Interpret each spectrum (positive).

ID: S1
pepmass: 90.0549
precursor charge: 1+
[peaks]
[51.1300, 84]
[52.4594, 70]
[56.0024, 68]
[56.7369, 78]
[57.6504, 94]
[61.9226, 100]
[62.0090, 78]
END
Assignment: Ion formula C3H8NO2+; adduct and structure open. Some main peaks are unassigned, so the spectrum may be mixed. RT = 2.1 min Collision energy 40.

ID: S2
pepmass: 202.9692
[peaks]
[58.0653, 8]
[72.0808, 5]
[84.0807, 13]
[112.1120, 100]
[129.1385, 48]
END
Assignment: Not annotated. RT = 2.2 min Collision energy 40.

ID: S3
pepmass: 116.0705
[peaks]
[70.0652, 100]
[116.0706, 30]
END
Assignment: Ion C5H10NO2+, likely [M+H]+ of C5H9NO2; structure open. (p = 0.79). RT = 2.2 min Collision energy 40.
Candidates for C5H9NO2 [M+H]+, with the chance of each: Proline, O=C(O)C1CCCN1: 34%; Allylglycine, C=CCC(N)C(=O)O: 3%; none of these: 63%
Annotated peaks: 116.0706 C5H10NO2+ precursor; 70.0652 C4H8N+ loss of CH2O2

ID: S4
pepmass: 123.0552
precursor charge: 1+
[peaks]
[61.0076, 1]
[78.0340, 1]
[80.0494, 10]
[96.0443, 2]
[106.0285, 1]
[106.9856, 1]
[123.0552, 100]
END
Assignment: [M+H]+ of C6H6N2O; probably Nicotinamide, NC(=O)c1cccnc1 or a near isomer. (p = 0.72). RT = 2.2 min Collision energy 40.
Candidates for C6H6N2O [M+H]+, with the chance of each: Nicotinamide, NC(=O)c1cccnc1: 44%; none of these: 56%
Annotated peaks: 123.0552 C6H7N2O+ precursor; 106.0285 C6H4NO+ loss of NH3; 96.0443 C5H6NO+ loss of HCN; 80.0494 C5H6N+ loss of HNCO; 78.0340 C5H4N+ loss of CH3NO

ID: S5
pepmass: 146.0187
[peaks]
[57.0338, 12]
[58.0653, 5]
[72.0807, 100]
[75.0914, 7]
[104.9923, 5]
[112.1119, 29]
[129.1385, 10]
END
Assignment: No annotation. The spectrum may be mixed. RT = 2.3 min Collision energy 40.

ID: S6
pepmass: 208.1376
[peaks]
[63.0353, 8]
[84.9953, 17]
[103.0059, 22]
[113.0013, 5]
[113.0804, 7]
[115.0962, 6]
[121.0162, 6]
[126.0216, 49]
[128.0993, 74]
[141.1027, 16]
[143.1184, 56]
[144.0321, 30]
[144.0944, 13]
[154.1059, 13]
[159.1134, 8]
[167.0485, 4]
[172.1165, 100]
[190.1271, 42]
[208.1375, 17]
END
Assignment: Neutral losses: H2O to 190.1271, 2 H2O to 172.1165, 3 H2O to 154.1059. RT = 2.3 min Collision energy 40.

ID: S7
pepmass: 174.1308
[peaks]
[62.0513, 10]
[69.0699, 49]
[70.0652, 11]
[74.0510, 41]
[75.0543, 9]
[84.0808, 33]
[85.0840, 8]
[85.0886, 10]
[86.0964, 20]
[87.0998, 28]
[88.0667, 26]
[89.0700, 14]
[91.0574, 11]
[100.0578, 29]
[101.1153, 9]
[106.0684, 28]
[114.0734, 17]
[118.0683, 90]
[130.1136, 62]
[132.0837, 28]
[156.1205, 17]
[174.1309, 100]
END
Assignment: Tentative composition C9H20NS+. The call may need more than this one scan. (p = 0.79). RT = 2.3 min Collision energy 40.
Annotated peaks: 174.1309 C9H20NS+ precursor; 132.0837 C6H14NS+ loss of C3H6; 118.0683 C5H12NS+ loss of C4H8; 106.0684 C4H12NS+ loss of C5H8; 91.0574 C4H11S+ loss of C5H9N; 86.0964 C5H12N+ loss of C4H8S; 84.0808 C5H10N+ loss of C4H10S; 70.0652 C4H8N+; 69.0699 C5H9+

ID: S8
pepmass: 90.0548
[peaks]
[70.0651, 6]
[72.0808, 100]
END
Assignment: Ion formula C3H8NO2+; adduct and structure open. Some main peaks are unassigned, so the spectrum may be mixed. RT = 2.3 min Collision energy 40.

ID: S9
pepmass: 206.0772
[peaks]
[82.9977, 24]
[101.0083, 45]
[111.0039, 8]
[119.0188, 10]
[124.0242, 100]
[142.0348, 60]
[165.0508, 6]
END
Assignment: Likely magnesium adduct ion: MgC8H12N3O2+. (p = 0.51). RT = 2.3 min Collision energy 40.

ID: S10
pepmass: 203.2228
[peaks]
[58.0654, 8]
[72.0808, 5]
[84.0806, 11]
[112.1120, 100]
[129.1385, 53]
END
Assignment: Ion formula C10H27N4+; adduct and structure open. Some main peaks are unassigned, so the spectrum may be mixed. RT = 2.4 min Collision energy 40.

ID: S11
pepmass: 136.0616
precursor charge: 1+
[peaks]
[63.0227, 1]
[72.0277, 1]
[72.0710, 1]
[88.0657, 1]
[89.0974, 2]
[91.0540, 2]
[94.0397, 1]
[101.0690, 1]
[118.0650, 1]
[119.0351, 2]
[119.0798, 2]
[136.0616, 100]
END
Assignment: Tentative composition C5H6N5+. RT = 2.4 min Collision energy 40.

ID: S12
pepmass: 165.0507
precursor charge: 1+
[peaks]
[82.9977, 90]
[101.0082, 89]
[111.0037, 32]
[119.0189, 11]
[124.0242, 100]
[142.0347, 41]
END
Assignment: Likely magnesium adduct ion: MgC6H9N2O2+. (p = 0.87). RT = 2.5 min Collision energy 40.

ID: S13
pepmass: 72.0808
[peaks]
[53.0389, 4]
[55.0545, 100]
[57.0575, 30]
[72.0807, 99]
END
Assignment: Ion formula C4H10N+; adduct and structure open. May be an in-source fragment. (p = 1.00). RT = 2.6 min Collision energy 40.
Annotated peaks: 72.0807 C4H10N+ precursor; 55.0545 C4H7+ loss of NH3

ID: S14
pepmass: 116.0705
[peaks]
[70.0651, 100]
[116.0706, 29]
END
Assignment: Ion C5H10NO2+, likely [M+H]+ of C5H9NO2; structure open. A better scan would help confirm this. (p = 0.73). RT = 2.6 min Collision energy 40.
Candidates for C5H9NO2 [M+H]+, with the chance of each: Proline, O=C(O)C1CCCN1: 31%; Allylglycine, C=CCC(N)C(=O)O: 3%; none of these: 66%
Annotated peaks: 116.0706 C5H10NO2+ precursor; 70.0651 C4H8N+ loss of CH2O2

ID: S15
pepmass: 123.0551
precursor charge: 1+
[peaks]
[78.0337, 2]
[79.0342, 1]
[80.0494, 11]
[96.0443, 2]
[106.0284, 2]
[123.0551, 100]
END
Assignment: [M+H]+ of C6H6N2O; probably Nicotinamide, NC(=O)c1cccnc1 or a near isomer. (p = 0.72). RT = 2.6 min Collision energy 40.
Candidates for C6H6N2O [M+H]+, with the chance of each: Nicotinamide, NC(=O)c1cccnc1: 45%; none of these: 55%
Annotated peaks: 123.0551 C6H7N2O+ precursor; 106.0284 C6H4NO+ loss of NH3; 96.0443 C5H6NO+ loss of HCN; 80.0494 C5H6N+ loss of HNCO; 78.0337 C5H4N+ loss of CH3NO

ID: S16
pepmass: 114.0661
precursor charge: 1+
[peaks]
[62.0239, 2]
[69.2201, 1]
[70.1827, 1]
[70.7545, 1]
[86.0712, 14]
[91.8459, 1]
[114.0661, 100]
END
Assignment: Ion C4H8N3O+, likely [M+H]+ of C4H7N3O; structure open. (p = 0.80). RT = 2.7 min Collision energy 40.
Annotated peaks: 114.0661 C4H8N3O+ precursor; 86.0712 C3H8N3+ loss of CO

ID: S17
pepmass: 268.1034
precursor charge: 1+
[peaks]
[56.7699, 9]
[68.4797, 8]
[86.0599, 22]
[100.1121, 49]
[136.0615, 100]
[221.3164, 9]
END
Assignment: Ion formula C10H14N5O4+; adduct and structure open. (p = 0.92). RT = 2.8 min Collision energy 40.
Candidates for C10H13N5O4 [M+H]+, with the chance of each: Adenosine, Nc1ncnc2c1ncn2C1OC(CO)C(O)C1O: 27%; 2-(hydroxymethyl)-5-(2-imino-1H-purin-9-yl)oxolane-3,4-diol, N=c1nc2c(c[nH]1)ncn2C1OC(CO)C(O)C1O: 5%; none of these: 68%
Annotated peaks: 136.0615 C5H6N5+; 86.0599 C4H8NO+

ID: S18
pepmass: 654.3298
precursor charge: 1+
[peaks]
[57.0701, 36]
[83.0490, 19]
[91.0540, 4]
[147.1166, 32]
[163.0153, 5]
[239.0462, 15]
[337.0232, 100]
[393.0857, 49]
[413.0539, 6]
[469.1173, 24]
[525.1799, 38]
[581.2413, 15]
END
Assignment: Tentative composition C33H54NO8P2+. (p = 0.59). RT = 2.9 min Collision energy 40.
Candidates for C33H50O8P2 [M+NH4]+, with the chance of each: CC(C)(C)c1ccc(OP2(=O)OCC3(CO2)COP(=O)(Oc2ccc(C(C)(C)C)cc2C(C)(C)C)OC3)c(C(C)(C)C)c1: 35%; none of these: 65%
Annotated peaks: 581.2413 C29H43O8P2+ loss of C4H11N; 525.1799 C25H35O8P2+; 469.1173 C21H27O8P2+; 413.0539 C17H19O8P2+; 393.0857 C15H23O8P2+; 337.0232 C11H15O8P2+; 239.0462 C11H12O4P+; 163.0153 C5H8O4P+; 147.1166 C11H15+; 91.0540 C7H7+; 83.0490 C5H7O+; 57.0701 C4H9+

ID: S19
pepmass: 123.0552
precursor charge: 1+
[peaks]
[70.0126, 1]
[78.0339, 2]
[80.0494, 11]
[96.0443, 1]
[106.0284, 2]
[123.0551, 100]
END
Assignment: [M+H]+ of C6H6N2O; probably Nicotinamide, NC(=O)c1cccnc1 or a near isomer. Class: Pyridines and derivatives. (p = 0.74). RT = 3.0 min Collision energy 40.
Candidates for C6H6N2O [M+H]+, with the chance of each: Nicotinamide, NC(=O)c1cccnc1: 45%; none of these: 55%
Annotated peaks: 123.0551 C6H7N2O+ precursor; 106.0284 C6H4NO+ loss of NH3; 96.0443 C5H6NO+ loss of HCN; 80.0494 C5H6N+ loss of HNCO; 78.0339 C5H4N+ loss of CH3NO

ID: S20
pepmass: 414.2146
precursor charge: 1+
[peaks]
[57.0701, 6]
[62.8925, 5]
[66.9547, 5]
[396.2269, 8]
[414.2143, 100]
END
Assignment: Tentative composition C21H33KN3O3+. This ion alone may not settle the call. RT = 3.0 min Collision energy 40.

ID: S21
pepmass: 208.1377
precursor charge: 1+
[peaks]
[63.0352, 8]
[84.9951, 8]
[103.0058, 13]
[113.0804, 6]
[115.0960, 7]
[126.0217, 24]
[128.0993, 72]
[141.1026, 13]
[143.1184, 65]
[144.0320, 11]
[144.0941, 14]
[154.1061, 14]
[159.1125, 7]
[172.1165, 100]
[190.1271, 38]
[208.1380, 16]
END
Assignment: Neutral losses: H2O to 190.1271, 2 H2O to 172.1165, 3 H2O to 154.1061. RT = 3.0 min Collision energy 40.

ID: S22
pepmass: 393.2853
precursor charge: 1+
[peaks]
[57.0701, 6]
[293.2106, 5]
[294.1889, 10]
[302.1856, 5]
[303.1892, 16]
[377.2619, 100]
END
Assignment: Tentative composition C21H37N4O3+. Some main peaks are unassigned, so the spectrum may be mixed. RT = 3.0 min Collision energy 40.

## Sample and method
Organism: Mus musculus
Acquired on: Thermo Q Exactive Orbitrap
Extract: 80% methanol
Material: embryonic stem cell derived eye organoids
Treatment: none (no isotopic labeling)
Genotype: wild type
Strain: Rx-GFP knock-in EB5 embryonic stem cell line
This injection: chromatography: HILIC; XBridge BEH Amide (100 x 3.0mm, 3.5um)
Title: Natural abundance of isotopic metabolite detection in mouse eye orgnaoids.
Repository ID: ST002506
